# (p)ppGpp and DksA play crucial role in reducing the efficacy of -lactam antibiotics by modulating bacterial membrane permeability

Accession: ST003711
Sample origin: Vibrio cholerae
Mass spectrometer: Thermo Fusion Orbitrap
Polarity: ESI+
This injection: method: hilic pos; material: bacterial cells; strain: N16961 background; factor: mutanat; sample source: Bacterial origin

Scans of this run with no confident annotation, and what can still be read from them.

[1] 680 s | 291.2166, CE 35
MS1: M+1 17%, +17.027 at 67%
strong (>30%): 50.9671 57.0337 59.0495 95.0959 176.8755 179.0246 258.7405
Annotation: Ion formula probably C15H31O5+. Some main peaks are unassigned, so the spectrum may be mixed.

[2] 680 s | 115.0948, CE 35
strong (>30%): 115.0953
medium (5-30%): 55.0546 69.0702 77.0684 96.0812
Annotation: Tentatively Caprolactam, OC1=NCCCCC1 (C6H11NO, [M+H]+). What was isolated is the M+1 isotope of that ion. The spectrum may be mixed.

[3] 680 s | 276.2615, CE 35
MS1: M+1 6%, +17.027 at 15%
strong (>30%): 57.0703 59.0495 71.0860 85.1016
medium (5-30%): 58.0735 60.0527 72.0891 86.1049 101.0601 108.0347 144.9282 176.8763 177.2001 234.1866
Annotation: Likely formula C16H34O3 ([M+H]+, ion C16H35O3+). What was isolated is the M+1 isotope of that ion.

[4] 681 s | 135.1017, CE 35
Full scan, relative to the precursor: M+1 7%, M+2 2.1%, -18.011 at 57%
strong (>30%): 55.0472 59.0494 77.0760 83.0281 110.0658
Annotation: Likely formula C6H14O3 ([M+H]+, ion C6H15O3+). Some main peaks are unassigned, so the spectrum may be mixed.

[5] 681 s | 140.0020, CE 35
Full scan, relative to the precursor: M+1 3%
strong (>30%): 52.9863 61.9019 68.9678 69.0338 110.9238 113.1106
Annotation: Reads as inorganic or metal-containing ion.

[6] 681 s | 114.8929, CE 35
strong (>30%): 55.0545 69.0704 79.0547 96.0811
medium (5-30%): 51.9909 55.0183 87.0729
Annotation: No formula scored well. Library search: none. The spectrum may be mixed.

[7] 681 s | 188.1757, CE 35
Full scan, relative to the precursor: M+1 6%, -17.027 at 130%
strong (>30%): 72.0812 [C4H10N+] 100.0762 [C5H10NO+]
medium (5-30%): 74.0059 103.1284 107.8521 112.8962 114.8933
Annotation: Tentatively N8-Acetylspermidine, CC(=O)NCCCCNCCCN or a related isomer (C9H21N3O, [M+H]+). Likely class: Carboximidic acids and derivatives. A better scan would help confirm this.
Ranked candidates for C9H21N3O [M+H]+: N1-Acetylspermidine, CC(=O)NCCCNCCCCN 30%; N8-Acetylspermidine, CC(=O)NCCCCNCCCN 6%; not listed 64%

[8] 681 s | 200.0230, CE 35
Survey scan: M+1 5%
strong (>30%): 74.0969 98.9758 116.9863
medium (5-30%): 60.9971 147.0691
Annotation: Reads as inorganic or metal-containing ion. A better scan would help confirm this.
